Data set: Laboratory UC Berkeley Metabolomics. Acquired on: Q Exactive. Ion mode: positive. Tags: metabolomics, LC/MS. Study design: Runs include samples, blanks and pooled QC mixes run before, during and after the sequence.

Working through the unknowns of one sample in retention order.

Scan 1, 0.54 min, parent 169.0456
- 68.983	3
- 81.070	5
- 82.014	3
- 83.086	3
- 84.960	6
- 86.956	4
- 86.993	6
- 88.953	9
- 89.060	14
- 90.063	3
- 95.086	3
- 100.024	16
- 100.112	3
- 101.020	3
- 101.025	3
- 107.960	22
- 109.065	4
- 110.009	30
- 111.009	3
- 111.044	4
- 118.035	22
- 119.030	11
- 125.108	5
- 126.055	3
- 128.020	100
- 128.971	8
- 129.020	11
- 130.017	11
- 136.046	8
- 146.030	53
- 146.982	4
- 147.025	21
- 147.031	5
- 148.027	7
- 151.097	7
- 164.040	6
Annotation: Fragments with one fitting formula: 89.060 C4H9O2+. No confident formula. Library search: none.

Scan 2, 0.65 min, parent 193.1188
- 57.034	3
- 58.066	3
- 72.045	4
- 72.081	3
- 73.029	7 C3H5O2+ (C4H12N2O2 lost)
- 74.060	3
- 84.045	5 C4H6NO+ (C3H11NO3 lost)
- 86.060	2
- 87.044	10 C4H7O2+ (C3H10N2O2 lost)
- 89.060	45 C4H9O2+ (C3H8N2O2 lost)
- 90.055	3
- 101.071	8 C4H9N2O+ (C3H8O3 lost)
- 102.055	10 C4H8NO2+ (C3H9NO2 lost)
- 104.071	4 C4H10NO2+ (C3H7NO2 lost)
- 107.960	2
- 109.959	3
- 116.071	10 C5H10NO2+ (C2H7NO2 lost)
- 128.951	4
- 133.065	3
- 133.086	10 C6H13O3+ (CH4N2O lost)
- 134.082	100 C5H12NO3+ (C2H5NO lost)
- 134.929	3
- 135.044	9
- 135.085	6
- 141.971	3
- 143.151	2
- 148.097	11 C6H14NO3+ (CH3NO lost)
- 149.060	5
- 152.939	5
- 170.914	6
- 170.973	6
- 175.108	3
- 176.092	4 C7H14NO4+ (NH3 lost)
- 188.925	6
- 193.119	37 C7H17N2O4+ (precursor)
Annotation: Best ion formula, uncertain: C7H17N2O4+.

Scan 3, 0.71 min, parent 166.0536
- 55.018	6 C3H3O+ (C2H9NO2S lost)
- 60.081	3
- 72.045	100 C3H6NO+ (C2H6O2S lost)
- 73.048	3
- 77.006	9 C2H5OS+ (C3H7NO2 lost)
- 84.960	65
- 87.044	11 C4H7O2+ (CH5NOS lost)
- 89.060	7 C4H9O2+ (CH3NOS lost)
- 102.970	7
- 107.049	13
- 107.061	3
- 108.045	2
- 120.081	5
- 124.087	24
- 125.071	4
- 125.987	2
- 131.071	2
- 142.967	5
- 142.982	5
- 144.998	3
- 148.076	4
- 148.087	5
- 149.027	2
- 149.071	2
- 151.097	2
Annotation: C5H12NO3S+; most likely C5H11NO3S as [M+H]+. No structure assigned.

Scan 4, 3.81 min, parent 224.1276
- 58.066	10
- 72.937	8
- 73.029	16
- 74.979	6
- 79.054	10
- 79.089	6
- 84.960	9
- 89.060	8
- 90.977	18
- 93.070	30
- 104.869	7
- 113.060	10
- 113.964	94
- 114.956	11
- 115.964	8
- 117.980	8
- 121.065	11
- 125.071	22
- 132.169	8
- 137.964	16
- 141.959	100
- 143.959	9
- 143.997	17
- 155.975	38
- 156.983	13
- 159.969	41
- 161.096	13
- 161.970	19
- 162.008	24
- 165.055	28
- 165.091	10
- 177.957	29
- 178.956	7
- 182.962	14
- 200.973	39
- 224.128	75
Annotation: Precursor loses C3H9N to 165.055. Fragments with one fitting formula: 121.065 C8H9O+, 113.060 C6H9O2+, 93.070 C7H9+, 89.060 C4H9O2+, 79.054 C6H7+, 73.029 C3H5O2+, 58.066 C3H8N+. No confident formula. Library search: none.

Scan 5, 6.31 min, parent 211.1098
- 53.070	4
- 57.070	5 C4H9+ (C4H11O4P lost)
- 69.070	5 C5H9+ (C3H11O4P lost)
- 82.945	5
- 83.086	9 C6H11+ (C2H9O4P lost)
- 87.044	11
- 88.076	7
- 88.953	5
- 89.060	19
- 90.977	7
- 91.888	7
- 95.085	12 C7H11+ (CH9O4P lost)
- 97.065	6 C6H9O+ (C2H11O3P lost)
- 97.101	7 C7H13+ (CH7O4P lost)
- 98.984	100 H4O4P+ (C8H16 lost)
- 105.034	11
- 109.065	6 C7H9O+ (CH11O3P lost)
- 114.846	5
- 133.086	7
- 146.031	7
- 149.060	13
- 170.191	8
- 176.101	5
- 185.104	6
- 195.123	6
Annotation: C8H20O4P+; most likely C8H19O4P as [M+H]+. No structure assigned. Class: Organic phosphoric acids and derivatives. A better scan would help confirm this.
Ranked candidates for C8H19O4P [M+H]+: Di-n-butyl phosphate, CCCCOP(=O)(O)OCCCC 0.23; 2-Ethylhexyl dihydrogen phosphate, CCCCC(CC)COP(=O)(O)O 0.03; Octyl dihydrogen phosphate, CCCCCCCCOP(=O)(O)O 0.03; something else 0.71

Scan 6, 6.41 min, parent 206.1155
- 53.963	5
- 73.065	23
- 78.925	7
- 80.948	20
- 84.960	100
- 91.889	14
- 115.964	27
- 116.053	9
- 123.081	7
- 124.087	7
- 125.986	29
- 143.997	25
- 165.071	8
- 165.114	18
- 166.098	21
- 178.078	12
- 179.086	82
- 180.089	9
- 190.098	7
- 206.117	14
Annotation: Fragments with one fitting formula: 166.098 C8H12N3O+, 165.114 C8H13N4+, 123.081 C8H11O+, 73.065 C4H9O+. No confident formula. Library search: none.

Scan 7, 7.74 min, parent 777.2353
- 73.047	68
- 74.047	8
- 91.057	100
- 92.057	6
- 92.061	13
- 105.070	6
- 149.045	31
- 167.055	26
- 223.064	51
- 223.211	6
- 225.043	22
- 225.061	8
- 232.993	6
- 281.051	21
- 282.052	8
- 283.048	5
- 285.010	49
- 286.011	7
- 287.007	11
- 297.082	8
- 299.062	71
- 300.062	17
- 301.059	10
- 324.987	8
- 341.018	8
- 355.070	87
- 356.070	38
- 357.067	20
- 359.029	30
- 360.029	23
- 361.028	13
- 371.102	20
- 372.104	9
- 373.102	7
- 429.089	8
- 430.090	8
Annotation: Fragments with one fitting formula: 149.045 C5H9O5+, 105.070 C8H9+. No confident formula. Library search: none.
